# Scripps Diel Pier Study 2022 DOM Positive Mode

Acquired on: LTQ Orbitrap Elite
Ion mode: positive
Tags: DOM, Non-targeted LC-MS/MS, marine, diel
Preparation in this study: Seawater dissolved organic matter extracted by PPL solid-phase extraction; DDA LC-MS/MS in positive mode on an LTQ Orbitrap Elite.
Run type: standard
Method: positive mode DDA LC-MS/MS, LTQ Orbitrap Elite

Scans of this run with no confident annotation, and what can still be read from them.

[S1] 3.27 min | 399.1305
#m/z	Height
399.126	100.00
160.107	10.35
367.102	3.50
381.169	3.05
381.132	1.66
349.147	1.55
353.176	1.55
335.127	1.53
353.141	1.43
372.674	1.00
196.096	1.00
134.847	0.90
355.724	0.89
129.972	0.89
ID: Precursor loses CH4O to 367.102. By mass alone: 160.107 C6H14N3O2+. No confident formula. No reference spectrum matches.

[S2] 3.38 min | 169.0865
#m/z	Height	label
169.086	100.00	C9H13O3+ (precursor)
111.043	30.70	C6H7O2+ (C3H6O lost)
127.075	28.10	C7H11O2+ (C2H2O lost)
123.080	23.32	C8H11O+ (CH2O2 lost)
109.064	19.93	C7H9O+ (C2H4O2 lost)
151.075	15.69	C9H11O2+ (H2O lost)
141.069	6.65
99.080	4.35	C6H11O+ (C3H2O2 lost)
154.077	4.23
126.090	3.32
151.111	2.87
141.090	2.60	C8H13O2+ (CO lost)
137.059	2.41	C8H9O2+ (CH4O lost)
69.033	2.38	C4H5O+ (C5H8O2 lost)
ID: C9H13O3+; most likely C9H12O3 as [M+H]+. No structure assigned. Estimated probability 0.83.
Ranked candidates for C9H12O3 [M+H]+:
  3-methyl-2-(3-oxobutyl)-2H-furan-5-one, CC(=O)CCC1OC(=O)C=C1C 22%
  3,5-dimethyl-5-(2-oxopropyl)furan-2-one, CC(=O)CC1(C)C=C(C)C(=O)O1 4%
  8-oxaspiro[4.5]decane-7,9-dione, O=C1CC2(CCCC2)CC(=O)O1 3%
  other 71%

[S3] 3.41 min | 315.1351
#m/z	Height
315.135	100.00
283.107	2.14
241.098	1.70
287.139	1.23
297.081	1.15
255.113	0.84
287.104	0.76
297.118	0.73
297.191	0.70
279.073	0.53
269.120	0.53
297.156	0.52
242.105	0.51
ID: Precursor loses CO to 287.139, CH4O to 283.107, C2H4O2 to 255.113. Ranked ion formulas (unconfirmed): C15H24O5P+ 0.35; C16H24ClO4+ 0.10. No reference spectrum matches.

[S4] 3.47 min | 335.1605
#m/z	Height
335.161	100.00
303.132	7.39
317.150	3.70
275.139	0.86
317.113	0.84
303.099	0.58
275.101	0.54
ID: Precursor loses H2O to 317.150, CH4O to 303.132, C2H4O2 to 275.139. No confident formula. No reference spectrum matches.

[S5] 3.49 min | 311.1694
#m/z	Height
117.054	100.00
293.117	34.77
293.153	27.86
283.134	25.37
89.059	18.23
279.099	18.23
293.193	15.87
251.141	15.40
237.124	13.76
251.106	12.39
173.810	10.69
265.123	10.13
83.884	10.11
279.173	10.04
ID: Ion formula probably C13H27O8+.

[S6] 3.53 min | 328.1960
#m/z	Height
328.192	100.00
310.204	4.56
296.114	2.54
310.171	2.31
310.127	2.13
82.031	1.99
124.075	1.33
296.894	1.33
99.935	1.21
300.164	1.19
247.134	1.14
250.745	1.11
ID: Ion formula probably C13H30NO8+. This ion alone may not settle the call.

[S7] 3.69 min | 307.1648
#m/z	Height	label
307.164	100.00	C16H23N2O4+ (precursor)
289.154	23.79	C16H21N2O3+ (H2O lost)
275.138	4.53	C15H19N2O3+ (CH4O lost)
289.124	1.00
ID: C16H23N2O4+; most likely C16H22N2O4 as [M+H]+. No structure assigned. Estimated probability 0.83.

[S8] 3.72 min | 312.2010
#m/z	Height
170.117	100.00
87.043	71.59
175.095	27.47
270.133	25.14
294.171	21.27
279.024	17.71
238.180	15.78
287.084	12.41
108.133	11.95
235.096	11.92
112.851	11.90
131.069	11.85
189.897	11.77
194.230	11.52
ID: By mass alone: 87.043 C4H7O2+. No confident formula. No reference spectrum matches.

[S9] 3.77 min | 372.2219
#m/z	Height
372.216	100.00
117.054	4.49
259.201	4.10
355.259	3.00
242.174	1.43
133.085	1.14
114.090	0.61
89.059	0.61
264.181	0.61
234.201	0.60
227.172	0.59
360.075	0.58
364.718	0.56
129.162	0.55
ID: By mass alone: 133.085 C6H13O3+, 117.054 C5H9O3+, 89.059 C4H9O2+. Possible markers: 133.085 (polyethylene glycol unit). No confident formula. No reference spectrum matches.

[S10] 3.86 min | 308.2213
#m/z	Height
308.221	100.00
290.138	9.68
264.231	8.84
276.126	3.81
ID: Ion formula probably C18H30NO3+. This ion alone may not settle the call.

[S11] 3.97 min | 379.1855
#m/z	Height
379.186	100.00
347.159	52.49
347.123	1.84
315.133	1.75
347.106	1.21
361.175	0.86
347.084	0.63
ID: Precursor loses CH4O to 347.159. Ranked ion formulas (unconfirmed): C19H27N2O6+ 0.70. The first would be C19H26N2O6 as [M+H]+. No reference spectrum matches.

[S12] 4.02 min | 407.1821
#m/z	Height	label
407.180	100.00	C21H23N6O3+ (precursor)
389.169	22.35	C21H21N6O2+ (H2O lost)
347.159	11.45	C19H19N6O+ (C2H4O2 lost)
333.143	9.84	C18H17N6O+ (C3H6O2 lost)
375.154	6.52	C20H19N6O2+ (CH4O lost)
315.132	4.79	C15H17N5O3+•
365.168	2.88
316.117	1.99	C18H14N5O+ (C3H9NO2 lost)
366.153	0.94	C19H20N5O3+ (C2H3N lost)
334.128	0.86
389.316	0.68
331.126	0.67
ID: Ion formula probably C21H23N6O3+. Estimated probability 0.64.

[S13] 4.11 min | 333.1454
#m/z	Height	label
333.144	100.00	C17H21N2O5+ (precursor)
301.117	20.43	C16H17N2O4+ (CH4O lost)
283.107	4.27	C16H15N2O3+ (CH6O2 lost)
273.123	4.01	C15H17N2O3+ (C2H4O2 lost)
259.108	2.86
315.133	2.78	C17H19N2O4+ (H2O lost)
315.170	2.70
301.153	2.02
315.096	1.93
146.192	1.27
70.946	1.19
212.147	1.18
136.015	1.14
54.909	1.09
ID: C17H21N2O5+; most likely C17H20N2O5 as [M+H]+. No structure assigned. Estimated probability 0.83.

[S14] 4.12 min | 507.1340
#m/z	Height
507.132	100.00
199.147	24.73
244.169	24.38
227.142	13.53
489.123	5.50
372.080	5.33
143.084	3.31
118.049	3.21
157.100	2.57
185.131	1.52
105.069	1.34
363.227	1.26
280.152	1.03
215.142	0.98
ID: Precursor loses H2O to 489.123. By mass alone: 157.100 C12H13+, 143.084 C11H11+, 118.049 C4H8NO3+, 105.069 C8H9+. No confident formula. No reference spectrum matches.

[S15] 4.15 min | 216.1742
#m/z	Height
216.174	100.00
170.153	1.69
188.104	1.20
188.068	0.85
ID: Ion formula probably C15H22N+.

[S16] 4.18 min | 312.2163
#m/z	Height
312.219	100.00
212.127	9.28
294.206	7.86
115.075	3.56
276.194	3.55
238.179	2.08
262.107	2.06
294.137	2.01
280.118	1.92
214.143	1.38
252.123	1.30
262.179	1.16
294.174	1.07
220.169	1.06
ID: Precursor loses H2O to 294.206, 2 H2O to 276.194. Ranked ion formulas (unconfirmed): C17H30NO4+ 0.96. The first would be C17H29NO4 as [M+H]+. If C17H30NO4+: assigned ions: 294.206 C17H28NO3+, 276.194 C17H26NO2+, 262.179 C16H24NO2+, 238.179 C14H24NO2+, 220.169 C14H22NO+, 214.143 C11H20NO3+, 212.127 C11H18NO3+, 115.075 C6H11O2+. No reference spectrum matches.

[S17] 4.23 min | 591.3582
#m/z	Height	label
89.059	100.00	C4H9O2+ (piece *CCOCCO)
133.085	64.84	C6H13O3+ (piece *CCOCCOCCO)
573.232	34.93
177.112	19.54
154.086	18.14
347.658	15.93
87.044	15.29	C4H7O2+
559.187	14.32
121.947	12.40
271.250	12.07
555.205	11.57
418.684	11.28
216.945	11.17	C2HO12+
562.240	11.14
ID: [M+H]+ of C26H54O14, probably HO-PEG13-OH, OCCOCCOCCOCCOCCOCCOCCOCCOCCOCCOCCOCCOCCO. Likely class: Organooxygen compounds. Estimated probability 0.81.
Ranked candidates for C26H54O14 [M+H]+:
  HO-PEG13-OH, OCCOCCOCCOCCOCCOCCOCCOCCOCCOCCOCCOCCOCCO 81%
  other 19%

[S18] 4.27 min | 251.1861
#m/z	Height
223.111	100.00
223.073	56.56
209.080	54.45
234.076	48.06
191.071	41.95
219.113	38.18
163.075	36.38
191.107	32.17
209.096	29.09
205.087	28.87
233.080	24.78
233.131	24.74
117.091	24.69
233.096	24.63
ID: By mass alone: 117.091 C6H13O2+. No confident formula. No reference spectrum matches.

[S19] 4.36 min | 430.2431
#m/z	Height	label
216.123	100.00	C10H18NO4+
123.116	25.51	C9H15+
176.091	7.22	C7H14NO4+
159.065	5.97	C7H11O4+ (piece *CCOC(=O)CCC(=O)OC)
242.139	4.85
115.038	3.67
298.200	2.17
81.069	1.61
133.049	1.45
ID: [M+H]+ of C21H35NO8, probably COC(=O)CCC(=O)OCCN1C(C)(C)CC(OC(=O)CCC(=O)OC)CC1(C)C. Likely class: Carboxylic acids and derivatives. Estimated probability 0.77.
Ranked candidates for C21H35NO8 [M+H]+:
  COC(=O)CCC(=O)OCCN1C(C)(C)CC(OC(=O)CCC(=O)OC)CC1(C)C 77%
  other 23%

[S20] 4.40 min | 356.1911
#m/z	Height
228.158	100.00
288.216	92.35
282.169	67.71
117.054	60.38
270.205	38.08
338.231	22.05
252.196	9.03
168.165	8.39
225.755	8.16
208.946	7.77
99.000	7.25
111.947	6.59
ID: Ion formula C14H30NO9+; adduct and structure open. A better scan would help confirm this.

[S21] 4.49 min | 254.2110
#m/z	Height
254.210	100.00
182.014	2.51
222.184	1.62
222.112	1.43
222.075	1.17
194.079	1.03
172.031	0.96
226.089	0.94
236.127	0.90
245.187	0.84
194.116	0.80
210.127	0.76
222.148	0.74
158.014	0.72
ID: Precursor loses CH4O to 222.184. No confident formula. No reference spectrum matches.

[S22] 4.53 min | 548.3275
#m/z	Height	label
117.054	100.00	C5H9O3+
89.059	25.05	C4H9O2+ (piece *CCOCCO)
133.085	24.49	C6H13O3+ (piece *CCOCCOCCO)
161.080	12.38	C7H13O4+
177.112	6.37	C8H17O4+ (piece *CCOCCOCCOCCO)
166.121	4.60	C10H16NO+
59.049	3.78
87.043	3.02
107.070	2.93
530.218	1.84
303.312	1.14
430.661	1.13
520.993	1.11
80.019	1.06
ID: [M+NH4]+ of C23H46O13, probably COC(=O)COCCOCCOCCOCCOCCOCCOCCOCCOCCOCCO. Likely class: Carboxylic acids and derivatives. Estimated probability 0.73.
Ranked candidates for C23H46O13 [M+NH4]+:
  COC(=O)COCCOCCOCCOCCOCCOCCOCCOCCOCCOCCO 73%
  O=C(O)CCOCCOCCOCCOCCOCCOCCOCCOCCOCCOCCO 4%
  other 23%

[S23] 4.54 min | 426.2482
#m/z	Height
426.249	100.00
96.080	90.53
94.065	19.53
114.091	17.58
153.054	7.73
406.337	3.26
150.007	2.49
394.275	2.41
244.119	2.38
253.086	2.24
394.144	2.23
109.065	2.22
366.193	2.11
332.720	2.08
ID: By mass alone: 153.054 C8H9O3+, 114.091 C6H12NO+, 96.080 C6H10N+, 94.065 C6H8N+. Ranked ion formulas (unconfirmed): C22H36NO7+ 0.49. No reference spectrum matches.

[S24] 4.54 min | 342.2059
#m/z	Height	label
342.204	100.00	C21H28NO3+ (precursor)
176.106	10.47	C11H14NO+ (C10H14O2 lost)
324.218	1.58
310.239	1.16
142.086	0.70	C7H12NO2+
314.147	0.63
99.044	0.56	C5H7O2+
ID: Ion formula probably C21H28NO3+. Estimated probability 0.85.

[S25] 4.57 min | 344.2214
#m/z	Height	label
344.220	100.00	C21H30NO3+ (precursor)
300.231	17.08	C20H30NO+ (CO2 lost)
202.159	1.17	C14H20N+ (C7H10O3 lost)
177.151	1.15
282.221	0.57
229.183	0.51
ID: C21H30NO3+; most likely C21H29NO3 as [M+H]+. No structure assigned. Likely class: Pyridines and derivatives. Estimated probability 0.71.
Ranked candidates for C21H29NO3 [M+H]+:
  CCc1cc(CCC2(C3CCCC3)CC(=O)CC(=O)O2)cc(CC)n1 30%
  other 70%

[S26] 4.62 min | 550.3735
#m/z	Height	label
550.371	100.00	C31H52NO7+ (precursor)
140.106	21.22	C8H14NO+
532.361	4.32	C31H50NO6+ (H2O lost)
ID: C31H52NO7+; most likely C31H51NO7 as [M+H]+. No structure assigned. Estimated probability 0.79.

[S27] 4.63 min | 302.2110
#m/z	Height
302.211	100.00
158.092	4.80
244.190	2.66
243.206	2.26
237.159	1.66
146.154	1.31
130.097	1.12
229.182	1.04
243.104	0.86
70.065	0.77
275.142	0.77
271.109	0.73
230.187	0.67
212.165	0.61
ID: By mass alone: 70.065 C4H8N+. Possible markers: 70.065 (proline immonium). No confident formula. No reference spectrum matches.

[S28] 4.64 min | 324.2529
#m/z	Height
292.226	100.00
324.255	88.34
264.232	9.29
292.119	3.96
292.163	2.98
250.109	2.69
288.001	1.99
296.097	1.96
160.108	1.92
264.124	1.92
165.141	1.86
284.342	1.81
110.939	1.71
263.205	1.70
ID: Precursor loses CH4O to 292.226. Ranked ion formulas (unconfirmed): C19H34NO3+ 0.65. The first would be C19H33NO3 as [M+H]+. If C19H34NO3+: fragment formulas: 292.226 C18H30NO2+, 264.232 C17H30NO+. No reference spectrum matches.

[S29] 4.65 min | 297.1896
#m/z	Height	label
297.186	100.00	C17H29O2S+ (precursor)
109.101	5.84	C8H13+ (C9H16O2S lost)
237.167	5.25	C15H25S+ (C2H4O2 lost)
173.063	2.91	C8H13O2S+ (C9H16 lost)
145.031	2.46	C6H9O2S+ (C11H20 lost)
127.021	2.18	C6H7OS+ (C11H22O lost)
141.073	1.97	C8H13S+ (C9H16O2 lost)
237.091	1.44
265.047	1.18
95.085	1.16	C7H11+
155.088	1.16	C9H15S+ (C8H14O2 lost)
269.117	1.13
155.051	0.90	C8H11OS+ (C9H18O lost)
203.179	0.88	C15H23+ (C2H6O2S lost)
ID: Ion formula probably C17H29O2S+. Estimated probability 0.64.
Ranked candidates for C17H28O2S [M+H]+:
  2-(3,7,11-trimethyldodeca-2,6,10-trienylthio)acetic acid, CC(C)=CCCC(C)=CCCC(C)=CCSCC(=O)O 10%
  other 90%
